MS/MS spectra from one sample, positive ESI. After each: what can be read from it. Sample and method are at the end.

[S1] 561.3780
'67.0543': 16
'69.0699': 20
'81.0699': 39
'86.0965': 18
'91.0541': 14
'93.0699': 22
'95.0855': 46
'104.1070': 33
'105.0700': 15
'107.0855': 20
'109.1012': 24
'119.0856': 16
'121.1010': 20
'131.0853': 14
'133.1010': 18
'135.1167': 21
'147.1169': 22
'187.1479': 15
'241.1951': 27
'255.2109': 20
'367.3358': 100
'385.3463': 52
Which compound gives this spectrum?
Mass differences fit C6H8O6 to 385.3463. By mass alone: 147.1169 C11H15+, 135.1167 C10H15+, 133.1010 C10H13+, 131.0853 C10H11+, 121.1010 C9H13+, 119.0856 C9H11+, 109.1012 C8H13+, 107.0855 C8H11+, 105.0700 C8H9+, 104.1070 C5H14NO+, 95.0855 C7H11+, 93.0699 C7H9+, 91.0541 C7H7+, 86.0965 C5H12N+, 81.0699 C6H9+, 69.0699 C5H9+, 67.0543 C5H7+. Retention time: 182 s.

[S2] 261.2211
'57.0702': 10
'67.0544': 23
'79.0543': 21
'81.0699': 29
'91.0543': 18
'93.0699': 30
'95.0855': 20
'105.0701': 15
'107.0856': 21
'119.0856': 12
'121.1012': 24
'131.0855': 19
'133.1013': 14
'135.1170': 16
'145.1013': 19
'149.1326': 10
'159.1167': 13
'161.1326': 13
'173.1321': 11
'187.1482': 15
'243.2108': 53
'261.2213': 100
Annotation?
Tentatively the lipid FA 18:3 (C18H30O2, [M+H-H2O]+). (p = 0.53). Retention time: 206 s.
Annotated peaks: m/z 57.0702 C4H9+; m/z 67.0544 C5H7+; m/z 79.0543 C6H7+; m/z 81.0699 C6H9+; m/z 91.0543 C7H7+; m/z 93.0699 C7H9+; m/z 95.0855 C7H11+; m/z 105.0701 C8H9+; m/z 107.0856 C8H11+; m/z 119.0856 C9H11+; m/z 121.1012 C9H13+; m/z 131.0855 C10H11+; m/z 133.1013 C10H13+; m/z 135.1170 C10H15+; m/z 145.1013 C11H13+; m/z 149.1326 C11H17+; m/z 159.1167 C12H15+; m/z 161.1326 C12H17+; m/z 173.1321 C13H17+; m/z 187.1482 C14H19+; m/z 243.2108 C18H27+; m/z 261.2213 C18H29O+ (precursor)

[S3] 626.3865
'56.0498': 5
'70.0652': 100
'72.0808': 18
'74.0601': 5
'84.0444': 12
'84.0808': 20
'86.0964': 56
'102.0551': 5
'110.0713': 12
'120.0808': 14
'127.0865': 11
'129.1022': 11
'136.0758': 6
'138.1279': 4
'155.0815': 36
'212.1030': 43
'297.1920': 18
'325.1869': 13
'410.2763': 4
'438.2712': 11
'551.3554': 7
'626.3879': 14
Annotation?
[M+H]+ of C29H51N7O8; a weak lead is CCC(C)C(NC(=O)CNC(=O)C(CC(C)C)NC(=O)C1CCCN1)C(=O)NC(C(=O)NCC(=O)NCC(=O)O)C(C)CC or something close to it. Likely class: Polypeptides. (p = 0.51). Retention time: 144 s.
Annotated peaks: m/z 56.0498 C3H6N+; m/z 70.0652 C4H8N+; m/z 72.0808 C4H10N+; m/z 74.0601 C3H8NO+; m/z 84.0444 C4H6NO+; m/z 84.0808 C5H10N+; m/z 86.0964 C5H12N+; m/z 102.0551 C4H8NO2+; m/z 110.0713 C5H8N3+; m/z 120.0808 C8H10N+; m/z 127.0865 C6H11N2O+; m/z 129.1022 C6H13N2O+; m/z 136.0758 C8H10NO+; m/z 138.1279 C9H16N+; m/z 155.0815 C7H11N2O2+; m/z 212.1030 C9H14N3O3+; m/z 297.1920 C14H25N4O3+; m/z 325.1869 C15H25N4O4+; m/z 410.2763 C20H36N5O4+; m/z 438.2712 C21H36N5O5+; m/z 551.3554 C27H47N6O6+; m/z 626.3879 C29H52N7O8+ (precursor)

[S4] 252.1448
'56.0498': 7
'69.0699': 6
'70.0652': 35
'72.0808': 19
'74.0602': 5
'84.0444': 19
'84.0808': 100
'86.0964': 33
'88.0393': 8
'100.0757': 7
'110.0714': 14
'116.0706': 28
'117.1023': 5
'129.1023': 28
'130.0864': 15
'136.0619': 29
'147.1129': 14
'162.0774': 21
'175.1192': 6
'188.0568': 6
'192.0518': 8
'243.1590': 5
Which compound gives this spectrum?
Mass differences fit C6H12O6 to 72.0808. By mass alone: 162.0774 C7H8N5+, 147.1129 C6H15N2O2+, 136.0619 C5H6N5+, 130.0864 C6H12NO2+, 129.1023 C6H13N2O+, 117.1023 C5H13N2O+, 116.0706 C5H10NO2+, 110.0714 C5H8N3+, 100.0757 C5H10NO+, 88.0393 C3H6NO2+, 86.0964 C5H12N+, 84.0808 C5H10N+, 74.0602 C3H8NO+, 72.0808 C4H10N+, 70.0652 C4H8N+, 69.0699 C5H9+, 56.0498 C3H6N+. Formula candidates: C11H18N5O2+, score 0.29. Retention time: 30 s.

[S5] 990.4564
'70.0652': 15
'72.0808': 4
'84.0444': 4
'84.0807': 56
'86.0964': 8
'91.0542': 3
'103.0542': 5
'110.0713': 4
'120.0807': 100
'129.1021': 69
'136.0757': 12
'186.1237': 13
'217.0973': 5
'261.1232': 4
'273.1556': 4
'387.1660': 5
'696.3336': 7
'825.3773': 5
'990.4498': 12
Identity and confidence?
By mass alone: 136.0757 C8H10NO+, 129.1021 C6H13N2O+, 120.0807 C8H10N+, 103.0542 C8H7+, 86.0964 C5H12N+, 84.0807 C5H10N+, 70.0652 C4H8N+. Retention time: 145 s.

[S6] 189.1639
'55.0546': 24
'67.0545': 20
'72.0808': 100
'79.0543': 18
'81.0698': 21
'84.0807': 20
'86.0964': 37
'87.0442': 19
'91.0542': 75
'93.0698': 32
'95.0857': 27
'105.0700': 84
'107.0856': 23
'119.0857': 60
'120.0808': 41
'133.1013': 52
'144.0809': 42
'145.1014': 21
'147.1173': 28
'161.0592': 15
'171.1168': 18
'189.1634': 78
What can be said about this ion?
Mass differences fit C3H6 to 147.1173, C4H8 to 133.1013. By mass alone: 147.1173 C11H15+, 145.1014 C11H13+, 133.1013 C10H13+, 119.0857 C9H11+, 107.0856 C8H11+, 105.0700 C8H9+, 95.0857 C7H11+, 93.0698 C7H9+, 91.0542 C7H7+, 81.0698 C6H9+, 79.0543 C6H7+, 67.0545 C5H7+, 55.0546 C4H7+. Retention time: 9 s.

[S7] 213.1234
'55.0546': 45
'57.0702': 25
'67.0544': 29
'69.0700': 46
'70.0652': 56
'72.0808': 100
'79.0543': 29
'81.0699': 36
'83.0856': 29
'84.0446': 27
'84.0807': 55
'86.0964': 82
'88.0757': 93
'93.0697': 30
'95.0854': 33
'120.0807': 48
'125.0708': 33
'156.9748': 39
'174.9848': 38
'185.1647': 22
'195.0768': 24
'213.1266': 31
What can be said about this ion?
[M+H]+ of C10H16N2O3; best candidate, uncertain: Butabarbital, CCC(C)C1(CC)C(=O)N=C(O)NC1=O. (p = 0.58). Retention time: 86 s.
Annotated peaks: m/z 55.0546 C4H7+; m/z 57.0702 C4H9+; m/z 67.0544 C5H7+; m/z 69.0700 C5H9+; m/z 70.0652 C4H8N+; m/z 72.0808 C4H10N+; m/z 79.0543 C6H7+; m/z 81.0699 C6H9+; m/z 83.0856 C6H11+; m/z 84.0446 C4H6NO+; m/z 84.0807 C5H10N+; m/z 86.0964 C5H12N+; m/z 88.0757 C4H10NO+; m/z 93.0697 C7H9+; m/z 95.0854 C7H11+; m/z 120.0807 C8H10N+; m/z 125.0708 C6H9N2O+
Candidates for C10H16N2O3 [M+H]+, with the chance of each: Butabarbital, CCC(C)C1(CC)C(=O)N=C(O)NC1=O: 0.58; not listed: 0.42

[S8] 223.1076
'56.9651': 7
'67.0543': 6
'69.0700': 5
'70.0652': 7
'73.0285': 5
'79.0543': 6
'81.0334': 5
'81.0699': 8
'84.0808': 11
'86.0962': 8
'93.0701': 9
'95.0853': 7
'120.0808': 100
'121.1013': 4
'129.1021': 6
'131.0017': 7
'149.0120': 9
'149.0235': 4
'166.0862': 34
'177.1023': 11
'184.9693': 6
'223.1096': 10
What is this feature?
[M+H]+ of C11H14N2O3; probably Glycyl-phenylalanine, NCC(=O)NC(Cc1ccccc1)C(=O)O or a near isomer. Likely class: Carboxylic acids and derivatives. A better scan would help confirm this. (p = 0.83). Retention time: 100 s.
Annotated peaks: m/z 67.0543 C5H7+; m/z 69.0700 C5H9+; m/z 70.0652 C4H8N+; m/z 73.0285 C3H5O2+; m/z 79.0543 C6H7+; m/z 81.0334 C5H5O+; m/z 81.0699 C6H9+; m/z 84.0808 C5H10N+; m/z 86.0962 C5H12N+; m/z 93.0701 C7H9+; m/z 95.0853 C7H11+; m/z 120.0808 C8H10N+; m/z 121.1013 C9H13+; m/z 149.0235 C8H5O3+; m/z 166.0862 C9H12NO2+; m/z 177.1023 C10H13N2O+; m/z 223.1096 C11H15N2O3+ (precursor)
Candidates for C11H14N2O3 [M+H]+, with the chance of each: Glycyl-phenylalanine, NCC(=O)NC(Cc1ccccc1)C(=O)O: 0.83; not listed: 0.17

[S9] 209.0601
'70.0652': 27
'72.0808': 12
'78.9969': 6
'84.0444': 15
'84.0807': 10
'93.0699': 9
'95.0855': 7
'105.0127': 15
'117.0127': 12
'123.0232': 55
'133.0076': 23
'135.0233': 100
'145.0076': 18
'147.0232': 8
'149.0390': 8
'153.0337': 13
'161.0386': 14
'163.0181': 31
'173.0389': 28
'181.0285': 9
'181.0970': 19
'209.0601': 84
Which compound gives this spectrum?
Mass differences fit 2 H2O to 173.0389, C2H6O to 163.0181. By mass alone: 84.0807 C5H10N+, 84.0444 C4H6NO+, 72.0808 C4H10N+, 70.0652 C4H8N+. Retention time: 118 s.

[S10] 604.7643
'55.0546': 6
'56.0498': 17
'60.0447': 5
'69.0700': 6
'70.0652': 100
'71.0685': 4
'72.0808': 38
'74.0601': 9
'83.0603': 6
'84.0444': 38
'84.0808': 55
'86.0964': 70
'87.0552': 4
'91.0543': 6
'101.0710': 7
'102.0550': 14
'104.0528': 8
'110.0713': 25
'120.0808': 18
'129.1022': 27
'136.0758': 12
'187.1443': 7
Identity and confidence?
By mass alone: 136.0758 C8H10NO+, 129.1022 C6H13N2O+, 120.0808 C8H10N+, 110.0713 C5H8N3+, 102.0550 C4H8NO2+, 101.0710 C4H9N2O+, 91.0543 C7H7+, 86.0964 C5H12N+, 84.0808 C5H10N+, 84.0444 C4H6NO+, 83.0603 C4H7N2+, 74.0601 C3H8NO+, 72.0808 C4H10N+, 70.0652 C4H8N+, 69.0700 C5H9+, 56.0498 C3H6N+, 55.0546 C4H7+. Retention time: 148 s.

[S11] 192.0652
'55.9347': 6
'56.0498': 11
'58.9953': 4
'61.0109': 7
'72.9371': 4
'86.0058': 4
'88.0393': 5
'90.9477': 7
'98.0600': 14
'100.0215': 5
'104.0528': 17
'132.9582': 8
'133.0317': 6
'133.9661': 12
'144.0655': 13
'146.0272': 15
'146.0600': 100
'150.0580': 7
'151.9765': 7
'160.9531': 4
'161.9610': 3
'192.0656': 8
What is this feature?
[M+H]+ of C10H9NO3; probably 5-hydroxyindole-3-acetic acid, O=C(O)Cc1c[nH]c2ccc(O)cc12 or a near isomer. (p = 0.70). Retention time: 106 s.
Annotated peaks: m/z 56.0498 C3H6N+; m/z 88.0393 C3H6NO2+; m/z 146.0600 C9H8NO+; m/z 192.0656 C10H10NO3+ (precursor)
Candidates for C10H9NO3 [M+H]+, with the chance of each: 5-hydroxyindole-3-acetic acid, O=C(O)Cc1c[nH]c2ccc(O)cc12: 0.36; (2-oxo-2,3-dihydro-1H-indol-3-yl)acetic acid, O=C(O)CC1C(O)=Nc2ccccc21: 0.07; not listed: 0.57

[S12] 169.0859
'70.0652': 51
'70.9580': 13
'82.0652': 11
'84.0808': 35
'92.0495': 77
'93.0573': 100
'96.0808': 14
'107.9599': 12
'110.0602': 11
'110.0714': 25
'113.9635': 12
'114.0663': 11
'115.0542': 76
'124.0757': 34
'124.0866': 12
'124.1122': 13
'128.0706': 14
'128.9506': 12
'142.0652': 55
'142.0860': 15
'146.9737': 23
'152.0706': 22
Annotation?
Mass differences fit 3 H2O to 115.0542. By mass alone: 128.0706 C6H10NO2+, 124.0866 C6H10N3+, 124.0757 C7H10NO+, 114.0663 C4H8N3O+, 110.0714 C5H8N3+, 110.0602 C6H8NO+, 96.0808 C6H10N+, 92.0495 C6H6N+. Retention time: 73 s.

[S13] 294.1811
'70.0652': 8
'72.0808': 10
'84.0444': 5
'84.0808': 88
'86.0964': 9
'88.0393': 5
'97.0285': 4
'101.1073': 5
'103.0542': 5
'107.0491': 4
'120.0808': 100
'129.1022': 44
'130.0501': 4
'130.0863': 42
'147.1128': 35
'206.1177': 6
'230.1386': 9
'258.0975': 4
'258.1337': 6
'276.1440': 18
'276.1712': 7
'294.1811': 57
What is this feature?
[M+H]+ of C15H23N3O3; a weak lead is phenylalanyllysine, NCCCCC(NC(=O)C(N)Cc1ccccc1)C(=O)O or something close to it. Likely class: Carboxylic acids and derivatives. (p = 0.58). Retention time: 28 s.
Annotated peaks: m/z 70.0652 C4H8N+; m/z 72.0808 C4H10N+; m/z 84.0444 C4H6NO+; m/z 84.0808 C5H10N+; m/z 86.0964 C5H12N+; m/z 88.0393 C3H6NO2+; m/z 101.1073 C5H13N2+; m/z 103.0542 C8H7+; m/z 120.0808 C8H10N+; m/z 129.1022 C6H13N2O+; m/z 130.0863 C6H12NO2+; m/z 147.1128 C6H15N2O2+; m/z 206.1177 C12H16NO2+; m/z 276.1712 C15H22N3O2+; m/z 294.1811 C15H24N3O3+ (precursor)
Candidates for C15H23N3O3 [M+H]+, with the chance of each: phenylalanyllysine, NCCCCC(NC(=O)C(N)Cc1ccccc1)C(=O)O: 0.58; Lysylphenylalanine, NCCCCC(N)C(=O)NC(Cc1ccccc1)C(=O)O: 0.04; not listed: 0.38

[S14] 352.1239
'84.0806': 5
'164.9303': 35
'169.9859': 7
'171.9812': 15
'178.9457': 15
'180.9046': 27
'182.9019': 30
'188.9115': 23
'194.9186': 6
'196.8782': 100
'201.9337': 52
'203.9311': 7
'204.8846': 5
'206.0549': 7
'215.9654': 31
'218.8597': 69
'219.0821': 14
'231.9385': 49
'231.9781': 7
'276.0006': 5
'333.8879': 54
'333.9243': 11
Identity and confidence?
Composition C13H22NO10+; not identified further. A better scan would help confirm this. Some main peaks are unassigned, so the spectrum may be mixed. Retention time: 15 s.

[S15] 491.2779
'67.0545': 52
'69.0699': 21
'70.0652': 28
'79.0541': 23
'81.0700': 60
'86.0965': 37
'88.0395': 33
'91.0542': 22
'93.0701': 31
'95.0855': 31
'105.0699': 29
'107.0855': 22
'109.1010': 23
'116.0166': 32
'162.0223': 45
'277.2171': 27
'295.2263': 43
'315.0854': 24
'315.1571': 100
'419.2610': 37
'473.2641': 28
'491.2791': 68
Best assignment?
By mass alone: 109.1010 C8H13+, 107.0855 C8H11+, 105.0699 C8H9+, 95.0855 C7H11+, 93.0701 C7H9+, 91.0542 C7H7+, 88.0395 C3H6NO2+, 86.0965 C5H12N+, 81.0700 C6H9+, 79.0541 C6H7+, 70.0652 C4H8N+, 69.0699 C5H9+, 67.0545 C5H7+. Retention time: 154 s.

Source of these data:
Sample origin: Mus musculus
MS platform: Q Exactive
Setting: ileum
Treatment: uninfected control
Distance from anus: 15 cm
Material: small intestine tissue
Time: 89 days post infection
Method: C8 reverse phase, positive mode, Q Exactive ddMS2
Health: healthy
Study: Mice GIMap Small-Intestine Positive
Repository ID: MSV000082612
